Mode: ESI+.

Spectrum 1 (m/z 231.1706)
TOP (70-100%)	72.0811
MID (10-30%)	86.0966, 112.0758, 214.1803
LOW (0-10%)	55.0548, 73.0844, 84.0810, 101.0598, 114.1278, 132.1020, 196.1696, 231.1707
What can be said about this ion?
Likely formula C11H22N2O3 ([M+H]+, ion C11H23N2O3+). It comes off at 134 s.
Candidates for C11H22N2O3 [M+H]+, with the chance of each: Valylleucine, CC(C)CC(NC(=O)C(N)C(C)C)C(=O)O 12%; ValylIsoleucine, CCC(C)C(NC(=O)C(N)C(C)C)C(=O)O 7%; not listed 81%
Peak formulas, by exact mass: 55.0548 C4H7+; 72.0811 C4H10N+; 84.0810 C5H10N+; 86.0966 C5H12N+; 101.0598 C5H9O2+; 112.0758 C6H10NO+; 114.1278 C7H16N+; 132.1020 C6H14NO2+; 231.1707 C11H23N2O3+ precursor

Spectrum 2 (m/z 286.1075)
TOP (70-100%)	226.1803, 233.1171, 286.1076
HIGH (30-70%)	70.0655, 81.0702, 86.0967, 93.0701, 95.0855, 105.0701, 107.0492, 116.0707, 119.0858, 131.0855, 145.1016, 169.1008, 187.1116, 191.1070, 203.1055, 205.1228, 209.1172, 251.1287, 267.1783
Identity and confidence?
Likely formula C11H21NO4S ([M+Na]+, ion C11H21NNaO4S+). Another ion of the same compound would help confirm this. It comes off at 134 s.
Peak formulas, by exact mass: 70.0655 C4H8N+; 81.0702 C6H9+; 86.0967 C5H12N+; 93.0701 C7H9+; 95.0855 C7H11+; 105.0701 C8H9+; 107.0492 C7H7O+; 116.0707 C5H10NO2+; 119.0858 C9H11+; 131.0855 C10H11+; 145.1016 C11H13+; 286.1076 C11H21NNaO4S+ precursor

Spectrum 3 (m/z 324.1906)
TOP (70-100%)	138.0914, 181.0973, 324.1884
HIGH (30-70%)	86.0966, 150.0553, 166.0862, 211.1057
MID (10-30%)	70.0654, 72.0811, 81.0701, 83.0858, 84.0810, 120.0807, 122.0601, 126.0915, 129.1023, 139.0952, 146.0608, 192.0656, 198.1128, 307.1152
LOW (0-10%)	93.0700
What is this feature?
Tentative composition C14H27N3NaO4+. This scan alone may not settle the call. It comes off at 134 s.
Peak formulas, by exact mass: 70.0654 C4H8N+; 72.0811 C4H10N+; 81.0701 C6H9+; 83.0858 C6H11+; 84.0810 C5H10N+; 86.0966 C5H12N+; 93.0700 C7H9+; 120.0807 C8H10N+; 122.0601 C7H8NO+; 126.0915 C7H12NO+; 129.1023 C6H13N2O+; 138.0914 C8H12NO+; 146.0608 C9H8NO+; 150.0553 C8H8NO2+; 166.0862 C9H12NO2+; 181.0973 C9H13N2O2+; 198.1128 C10H16NO3+; 211.1057 C8H16N2NaO3+; 324.1884 C14H27N3NaO4+ precursor

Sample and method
Sample origin: Rattus norvegicus
MS platform: Q Exactive
Preparation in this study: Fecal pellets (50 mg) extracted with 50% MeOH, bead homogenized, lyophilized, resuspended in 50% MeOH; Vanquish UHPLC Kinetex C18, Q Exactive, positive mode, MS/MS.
Material: feces
Project: ONR RatStudy
